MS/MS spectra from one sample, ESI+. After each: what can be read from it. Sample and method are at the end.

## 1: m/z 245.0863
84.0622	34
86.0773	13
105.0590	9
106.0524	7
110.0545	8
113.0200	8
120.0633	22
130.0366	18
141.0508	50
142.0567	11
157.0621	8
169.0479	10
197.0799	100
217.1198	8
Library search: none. No formula scored well. tR 2.2 min.

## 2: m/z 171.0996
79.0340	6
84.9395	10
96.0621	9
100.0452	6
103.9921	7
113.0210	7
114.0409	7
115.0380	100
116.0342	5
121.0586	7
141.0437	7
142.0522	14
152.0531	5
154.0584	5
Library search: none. No formula scored well. Neutral losses: C4H8 to 115.0380. Small ions: 115.0380 C5H7O3+. tR 2.0 min.

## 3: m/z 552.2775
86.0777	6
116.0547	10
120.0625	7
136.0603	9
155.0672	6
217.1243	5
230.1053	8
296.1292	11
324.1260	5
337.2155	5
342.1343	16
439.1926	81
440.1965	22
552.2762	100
C27H39N5NaO6+; most likely C27H39N5O6 as [M+Na]+. No structure assigned. This scan alone may not settle the call. tR 2.9 min.
Peaks:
  155.0672: C6H12NaO3+
  296.1292: C18H18NO3+
  324.1260: C11H19N5NaO5+
  342.1343: C19H20NO5+
  439.1926: C21H28N4NaO5+ (loss of C6H11NO)
  552.2762: C27H39N5NaO6+ (precursor)
Chance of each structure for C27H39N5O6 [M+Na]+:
  CCC(C)C(NC(=O)C1CCCN1C(=O)C(Cc1ccccc1)NC(=O)C1CCCN1C(=O)CN)C(=O)O 9%
  CC(C)CC(NC(=O)C1CCCN1C(=O)C(Cc1ccccc1)NC(=O)C1CCCN1C(=O)CN)C(=O)O 4%
  not listed 87%

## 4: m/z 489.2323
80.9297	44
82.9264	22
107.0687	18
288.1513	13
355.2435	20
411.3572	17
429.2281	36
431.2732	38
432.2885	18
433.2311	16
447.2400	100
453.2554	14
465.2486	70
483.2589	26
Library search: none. No formula scored well. Neutral losses: HCl to 453.2554. tR 4.8 min.

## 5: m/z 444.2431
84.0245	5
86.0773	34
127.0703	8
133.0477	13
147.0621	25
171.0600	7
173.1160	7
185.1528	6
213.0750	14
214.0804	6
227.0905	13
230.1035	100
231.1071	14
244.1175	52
Best ion formula, uncertain: C19H34N5O7+. This scan alone may not settle the call. tR 2.0 min.
Peaks:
  185.1528: C11H21O2+
  213.0750: C10H13O5+
  227.0905: C11H15O5+
  244.1175: C11H18NO5+

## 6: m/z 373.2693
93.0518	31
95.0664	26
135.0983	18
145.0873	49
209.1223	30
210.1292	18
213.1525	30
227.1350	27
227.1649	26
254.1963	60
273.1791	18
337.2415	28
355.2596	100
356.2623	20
Best ion formula, uncertain: C19H37N2O5+. tR 4.6 min.

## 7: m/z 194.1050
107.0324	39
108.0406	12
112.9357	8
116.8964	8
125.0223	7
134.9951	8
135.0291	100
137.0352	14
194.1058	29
C8H12N5O+; most likely C8H11N5O as [M+H]+. No structure assigned. This scan alone may not settle the call. tR 3.7 min.
Peaks:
  135.0291: C5H3N4O+ (loss of C3H9N)
  194.1058: C8H12N5O+ (precursor)

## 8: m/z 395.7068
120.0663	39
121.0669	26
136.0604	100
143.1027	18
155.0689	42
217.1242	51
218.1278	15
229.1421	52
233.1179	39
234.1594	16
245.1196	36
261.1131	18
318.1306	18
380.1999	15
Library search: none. No formula scored well. Small ions: 120.0663 C4H10NO3+. tR 3.0 min.

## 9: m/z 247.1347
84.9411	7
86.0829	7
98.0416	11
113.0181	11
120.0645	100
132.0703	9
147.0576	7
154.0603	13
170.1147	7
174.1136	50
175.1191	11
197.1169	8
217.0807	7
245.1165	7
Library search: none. No formula scored well. Small ions: 120.0645 C4H10NO3+. tR 3.0 min.

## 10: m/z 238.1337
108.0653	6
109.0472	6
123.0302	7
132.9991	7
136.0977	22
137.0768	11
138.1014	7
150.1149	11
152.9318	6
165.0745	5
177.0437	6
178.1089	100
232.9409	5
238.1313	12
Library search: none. No formula scored well. tR 4.3 min.

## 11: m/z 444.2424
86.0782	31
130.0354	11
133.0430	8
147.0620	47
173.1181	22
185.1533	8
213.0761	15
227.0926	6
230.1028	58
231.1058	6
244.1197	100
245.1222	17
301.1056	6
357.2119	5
C19H34N5O7+; most likely C19H33N5O7 as [M+H]+. No structure assigned. This scan alone may not settle the call. tR 2.1 min.
Peaks:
  173.1181: C9H17O3+
  185.1533: C11H21O2+
  244.1197: C12H14N5O+
  357.2119: C16H29N4O5+ (loss of C3H5NO2)
Chance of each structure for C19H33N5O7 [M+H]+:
  CCC(C)C(NC(=O)C(N)CO)C(=O)N1CCCC1C(=O)NC(CCC(N)=O)C(=O)O (in silico) 6%
  CC(C)CC(NC(=O)C(N)CO)C(=O)N1CCCC1C(=O)NC(CCC(N)=O)C(=O)O (in silico) 4%
  not listed 90%

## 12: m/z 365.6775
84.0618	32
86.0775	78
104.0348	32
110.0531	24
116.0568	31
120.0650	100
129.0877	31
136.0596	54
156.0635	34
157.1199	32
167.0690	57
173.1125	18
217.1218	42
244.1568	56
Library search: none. No formula scored well. Small ions: 120.0650 C4H10NO3+, 104.0348 C3H6NO3+. tR 2.5 min.

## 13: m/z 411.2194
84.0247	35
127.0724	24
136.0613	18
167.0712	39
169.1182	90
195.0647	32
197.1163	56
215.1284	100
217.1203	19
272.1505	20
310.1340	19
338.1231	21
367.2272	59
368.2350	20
C23H28FN4O2+; most likely C23H27FN4O2 as [M+H]+. No structure assigned. tR 3.0 min.

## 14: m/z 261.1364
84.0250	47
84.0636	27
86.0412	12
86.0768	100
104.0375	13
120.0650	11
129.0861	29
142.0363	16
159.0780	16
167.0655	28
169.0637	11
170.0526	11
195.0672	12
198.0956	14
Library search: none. No formula scored well. tR 2.2 min.

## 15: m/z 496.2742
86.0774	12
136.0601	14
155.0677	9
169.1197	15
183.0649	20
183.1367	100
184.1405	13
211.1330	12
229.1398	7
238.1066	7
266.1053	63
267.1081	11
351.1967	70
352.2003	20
Best ion formula, uncertain: C23H38N5O7+. This scan alone may not settle the call. tR 2.7 min.
Peaks:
  136.0601: C4H10NO4+
  183.0649: C9H11O4+
  211.1330: C12H19O3+
  238.1066: C12H16NO4+
  266.1053: C16H14N2O2+•

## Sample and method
MS platform: maXis
Preparation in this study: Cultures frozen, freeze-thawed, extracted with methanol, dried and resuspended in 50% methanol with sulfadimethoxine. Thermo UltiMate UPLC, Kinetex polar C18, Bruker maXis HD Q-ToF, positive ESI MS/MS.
Sample metadata: time: 72 h anaerobic incubation; method: polar C18 reverse phase, positive ESI, maXis Q-ToF; extract: methanol; strain: Lachnospiraceae sp. ICM7; run type: medium control; medium: reinforced clostridial medium with bile salts
Data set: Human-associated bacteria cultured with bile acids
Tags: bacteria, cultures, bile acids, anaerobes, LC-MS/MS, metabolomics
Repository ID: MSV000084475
